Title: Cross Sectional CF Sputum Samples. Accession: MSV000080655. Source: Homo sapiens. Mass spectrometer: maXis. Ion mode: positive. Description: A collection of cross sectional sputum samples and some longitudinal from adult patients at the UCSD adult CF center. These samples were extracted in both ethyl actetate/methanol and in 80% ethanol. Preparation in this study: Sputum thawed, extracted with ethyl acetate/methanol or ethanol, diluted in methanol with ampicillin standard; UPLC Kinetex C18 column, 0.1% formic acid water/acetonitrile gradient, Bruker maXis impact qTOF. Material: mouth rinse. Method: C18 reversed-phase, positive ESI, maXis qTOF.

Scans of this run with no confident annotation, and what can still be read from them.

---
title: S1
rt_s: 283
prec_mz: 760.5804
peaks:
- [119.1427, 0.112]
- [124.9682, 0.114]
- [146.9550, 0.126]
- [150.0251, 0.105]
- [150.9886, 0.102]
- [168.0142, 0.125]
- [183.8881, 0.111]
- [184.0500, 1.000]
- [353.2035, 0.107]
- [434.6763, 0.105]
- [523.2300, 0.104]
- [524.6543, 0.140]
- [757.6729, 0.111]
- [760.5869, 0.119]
Tentative composition C42H83NO8P+. This scan alone may not settle the call.

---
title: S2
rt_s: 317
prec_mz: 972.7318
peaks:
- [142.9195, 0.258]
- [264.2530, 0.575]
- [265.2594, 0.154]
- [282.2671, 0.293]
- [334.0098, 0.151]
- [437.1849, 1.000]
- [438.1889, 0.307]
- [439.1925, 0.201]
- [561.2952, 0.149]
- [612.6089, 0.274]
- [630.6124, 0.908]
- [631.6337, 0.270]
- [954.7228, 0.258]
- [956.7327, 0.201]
Tentative composition C54H102NO13+.

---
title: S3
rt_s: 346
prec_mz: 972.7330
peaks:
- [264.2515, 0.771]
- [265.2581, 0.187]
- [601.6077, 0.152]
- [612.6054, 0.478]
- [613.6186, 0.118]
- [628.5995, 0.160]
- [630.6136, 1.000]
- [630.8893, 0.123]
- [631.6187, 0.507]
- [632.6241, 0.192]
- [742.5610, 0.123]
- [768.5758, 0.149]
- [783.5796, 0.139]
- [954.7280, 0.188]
The ion is C54H102NO13+.

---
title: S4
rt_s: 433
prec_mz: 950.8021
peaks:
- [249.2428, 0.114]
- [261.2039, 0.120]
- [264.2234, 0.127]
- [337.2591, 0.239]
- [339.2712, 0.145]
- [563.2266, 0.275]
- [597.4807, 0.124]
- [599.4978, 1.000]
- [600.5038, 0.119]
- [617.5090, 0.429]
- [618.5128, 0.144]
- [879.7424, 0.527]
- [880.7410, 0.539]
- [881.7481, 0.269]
Tentative composition C57H108NO9+.

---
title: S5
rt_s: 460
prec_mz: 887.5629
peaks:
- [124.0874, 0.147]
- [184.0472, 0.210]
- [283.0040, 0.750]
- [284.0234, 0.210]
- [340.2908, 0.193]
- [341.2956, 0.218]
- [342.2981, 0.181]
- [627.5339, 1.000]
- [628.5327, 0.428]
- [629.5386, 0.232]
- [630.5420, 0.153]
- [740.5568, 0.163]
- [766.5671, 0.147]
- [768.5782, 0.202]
A weak lead: PI 38:4, C47H83O13P, [M+H]+. Confidence 0.60.
Fragment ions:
m/z 768.5782 C44H80O10+•
m/z 627.5339 C41H71O4+
m/z 284.0234 C15H9O4P+•
